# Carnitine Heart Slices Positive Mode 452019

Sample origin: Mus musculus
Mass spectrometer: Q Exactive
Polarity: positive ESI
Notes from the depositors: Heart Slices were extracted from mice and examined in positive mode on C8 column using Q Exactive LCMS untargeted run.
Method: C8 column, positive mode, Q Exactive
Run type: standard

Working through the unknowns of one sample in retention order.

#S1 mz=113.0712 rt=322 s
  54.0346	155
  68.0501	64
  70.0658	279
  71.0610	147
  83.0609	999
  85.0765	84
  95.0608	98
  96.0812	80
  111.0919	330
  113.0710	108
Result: C5H9N2O+; most likely C5H8N2O as [M+H]+. No structure assigned. (p = 0.74).
Assigned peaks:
- 113.0710 C5H9N2O+ precursor
- 95.0608 C5H7N2+
- 85.0765 C4H9N2+
- 83.0609 C4H7N2+
- 71.0610 C3H7N2+
- 70.0658 C4H8N+
- 68.0501 C4H6N+
- 54.0346 C3H4N+
Structure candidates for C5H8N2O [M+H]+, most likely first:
- 2H-pyrimidin-1-ylmethanol, OCN1C=CC=NC1 (5%)
- 3-(2-oxoethylamino)propanenitrile, N#CCCNCC=O (5%)
- other (90%)

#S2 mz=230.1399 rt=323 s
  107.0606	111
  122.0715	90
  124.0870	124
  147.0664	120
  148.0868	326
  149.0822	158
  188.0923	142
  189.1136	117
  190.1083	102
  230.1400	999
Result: Ion formula probably C12H16N5+. (p = 0.78).
Assigned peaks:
- 230.1400 C12H16N5+ precursor
- 190.1083 C9H12N5+
- 189.1136 C10H13N4+
- 188.0923 C9H10N5+
- 149.0822 C7H9N4+
- 148.0868 C8H10N3+
- 147.0664 C7H7N4+
- 124.0870 C6H10N3+
- 122.0715 C6H8N3+
- 107.0606 C6H7N2+

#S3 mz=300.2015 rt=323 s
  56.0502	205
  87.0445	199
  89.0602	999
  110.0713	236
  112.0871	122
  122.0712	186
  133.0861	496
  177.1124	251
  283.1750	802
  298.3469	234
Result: Ion formula probably C12H30NO7+. (p = 0.69).
Assigned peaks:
- 283.1750 C12H27O7+
- 133.0861 C6H13O3+
- 89.0602 C4H9O2+
- 87.0445 C4H7O2+

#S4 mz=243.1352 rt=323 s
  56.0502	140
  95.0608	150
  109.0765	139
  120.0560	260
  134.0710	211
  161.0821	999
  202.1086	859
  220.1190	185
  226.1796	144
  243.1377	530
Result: Small ions: 161.0821 C8H9N4+, 134.0710 C7H8N3+, 120.0560 C6H6N3+, 109.0765 C6H9N2+, 95.0608 C5H7N2+. Candidate ion formulas, none certain: C12H15N6+, score 0.33. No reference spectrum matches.

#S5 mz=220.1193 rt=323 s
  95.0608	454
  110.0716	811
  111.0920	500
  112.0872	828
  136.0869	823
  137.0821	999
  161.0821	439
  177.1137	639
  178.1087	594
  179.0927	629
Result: Ion formula probably C10H14N5O+. (p = 0.64).
Assigned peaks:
- 179.0927 C8H11N4O+
- 178.1087 C8H12N5+
- 161.0821 C8H9N4+
- 137.0821 C6H9N4+
- 136.0869 C7H10N3+
- 112.0872 C5H10N3+
- 111.0920 C6H11N2+
- 110.0716 C5H8N3+
- 95.0608 C5H7N2+

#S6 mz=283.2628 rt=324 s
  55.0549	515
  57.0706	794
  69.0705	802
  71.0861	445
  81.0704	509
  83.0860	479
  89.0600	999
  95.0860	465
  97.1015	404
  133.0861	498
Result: C18H35O2+; most likely C18H34O2 as [M+H]+. No structure assigned. (p = 0.90).
Assigned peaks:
- 97.1015 C7H13+
- 95.0860 C7H11+
- 83.0860 C6H11+
- 81.0704 C6H9+
- 71.0861 C5H11+
- 69.0705 C5H9+
- 57.0706 C4H9+
- 55.0549 C4H7+

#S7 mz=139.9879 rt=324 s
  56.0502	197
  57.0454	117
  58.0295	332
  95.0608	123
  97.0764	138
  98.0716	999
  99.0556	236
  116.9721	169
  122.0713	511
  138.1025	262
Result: Reads as inorganic or metal-containing ion. A better scan would help confirm this. (p = 0.78)

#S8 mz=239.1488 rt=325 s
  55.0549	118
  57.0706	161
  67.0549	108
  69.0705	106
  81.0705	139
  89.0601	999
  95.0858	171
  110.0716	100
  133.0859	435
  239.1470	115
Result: Tentatively pentaethylene glycol, OCCOCCOCCOCCOCCO (C10H22O6, [M+H]+). (p = 0.52).
Assigned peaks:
- 239.1470 C10H23O6+ precursor
- 133.0859 C6H13O3+
- 95.0858 C7H11+
- 89.0601 C4H9O2+
- 81.0705 C6H9+
- 69.0705 C5H9+
- 67.0549 C5H7+
- 57.0706 C4H9+
- 55.0549 C4H7+
Structure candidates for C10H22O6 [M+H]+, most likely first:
- pentaethylene glycol, OCCOCCOCCOCCOCCO (52%)
- other (48%)

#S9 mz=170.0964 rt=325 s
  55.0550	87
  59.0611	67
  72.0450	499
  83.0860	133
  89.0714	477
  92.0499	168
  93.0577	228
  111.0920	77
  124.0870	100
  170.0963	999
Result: Composition C12H12N+; not identified further.

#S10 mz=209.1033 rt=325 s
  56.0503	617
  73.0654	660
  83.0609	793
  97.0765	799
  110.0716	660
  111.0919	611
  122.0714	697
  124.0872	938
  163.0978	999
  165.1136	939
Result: Ion formula probably C9H13N4O2+. A better scan would help confirm this. (p = 0.86).
Assigned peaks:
- 165.1136 C8H13N4+
- 163.0978 C8H11N4+
- 124.0872 C6H10N3+
- 122.0714 C6H8N3+
- 111.0919 C6H11N2+
- 110.0716 C5H8N3+
- 97.0765 C5H9N2+
- 83.0609 C4H7N2+
- 73.0654 C4H9O+
- 56.0503 C3H6N+

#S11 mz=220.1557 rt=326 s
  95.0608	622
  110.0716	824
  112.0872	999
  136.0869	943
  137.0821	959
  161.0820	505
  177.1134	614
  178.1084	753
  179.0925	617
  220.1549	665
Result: Ion formula probably C11H18N5+. (p = 0.52).
Assigned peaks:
- 220.1549 C11H18N5+ precursor
- 178.1084 C8H12N5+
- 161.0820 C8H9N4+
- 137.0821 C6H9N4+
- 136.0869 C7H10N3+
- 112.0872 C5H10N3+
- 110.0716 C5H8N3+
- 95.0608 C5H7N2+

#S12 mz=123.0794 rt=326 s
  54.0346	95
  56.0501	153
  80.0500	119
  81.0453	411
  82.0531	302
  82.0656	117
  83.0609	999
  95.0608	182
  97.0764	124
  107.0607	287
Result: Small ions: 107.0607 C6H7N2+, 95.0608 C5H7N2+, 83.0609 C4H7N2+, 82.0656 C5H8N+. No formula scored well. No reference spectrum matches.

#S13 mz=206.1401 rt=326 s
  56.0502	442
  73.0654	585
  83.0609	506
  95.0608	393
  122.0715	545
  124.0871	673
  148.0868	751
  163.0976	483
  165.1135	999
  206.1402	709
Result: Composition C10H16N5+; not identified further. A better scan would help confirm this. (p = 0.92).
Assigned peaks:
- 206.1402 C10H16N5+ precursor
- 165.1135 C8H13N4+
- 163.0976 C8H11N4+
- 148.0868 C8H10N3+
- 124.0871 C6H10N3+
- 122.0715 C6H8N3+
- 95.0608 C5H7N2+
- 83.0609 C4H7N2+
- 56.0502 C3H6N+

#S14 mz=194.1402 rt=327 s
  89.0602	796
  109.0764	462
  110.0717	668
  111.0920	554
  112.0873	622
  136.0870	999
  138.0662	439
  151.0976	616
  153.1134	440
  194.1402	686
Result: Ion formula probably C9H16N5+. (p = 0.81).
Assigned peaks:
- 194.1402 C9H16N5+ precursor
- 153.1134 C7H13N4+
- 151.0976 C7H11N4+
- 136.0870 C7H10N3+
- 112.0873 C5H10N3+
- 111.0920 C6H11N2+
- 110.0717 C5H8N3+
- 109.0764 C6H9N2+

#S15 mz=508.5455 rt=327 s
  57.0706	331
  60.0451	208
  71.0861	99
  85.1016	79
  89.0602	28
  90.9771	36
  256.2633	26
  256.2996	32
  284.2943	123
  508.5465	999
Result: C34H70NO+; most likely C34H69NO as [M+H]+. No structure assigned. (p = 0.76).
Assigned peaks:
- 508.5465 C34H70NO+ precursor
- 284.2943 C18H38NO+
- 256.2996 C17H38N+
- 256.2633 C16H34NO+
- 85.1016 C6H13+
- 71.0861 C5H11+
- 60.0451 C2H6NO+
- 57.0706 C4H9+
Structure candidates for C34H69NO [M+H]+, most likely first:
- CCCCCCCCCCCCCCCCCCCCCCCCCCCCCCCCNC(C)=O (in silico) (14%)
- N,N-dihexadecylacetamide, CCCCCCCCCCCCCCCCN(CCCCCCCCCCCCCCCC)C(C)=O (13%)
- other (73%)
